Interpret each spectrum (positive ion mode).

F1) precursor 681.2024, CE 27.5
[119.050 | 7 "C8H7O+"; 145.028 | 35 "C9H5O2+"; 147.044 | 70 "C9H7O2+"; 177.055 | 100 "C10H9O3+"; 259.107 | 12; 301.118 | 14; 319.129 | 7; 337.139 | 8; 519.241 | 8; 524.203 | 12]
Assignment: Ion C31H37O17+, likely [M+H]+ of C31H36O17; structure open.

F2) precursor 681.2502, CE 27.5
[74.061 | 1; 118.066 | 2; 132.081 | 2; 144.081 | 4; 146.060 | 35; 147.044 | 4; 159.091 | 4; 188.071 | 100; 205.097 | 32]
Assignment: Tentative formulas, best first: C31H41N2O15+ 0.34.

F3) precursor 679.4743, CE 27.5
[67.055 | 6 "C5H7+"; 69.071 | 3 "C5H9+"; 79.055 | 4 "C6H7+"; 81.071 | 6 "C6H9+"; 93.070 | 6 "C7H9+"; 95.086 | 5 "C7H11+"; 367.209 | 12 "C18H32NaO6+"; 423.235 | 6 "C21H36NaO7+"; 644.462 | 4; 679.477 | 100 "C37H68NaO9+ (precursor)"]
Assignment: Best ion formula, uncertain: C37H68NaO9+.

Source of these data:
Organism listed for the study: Astragalus membranaceus
Instrument: Q Exactive
Data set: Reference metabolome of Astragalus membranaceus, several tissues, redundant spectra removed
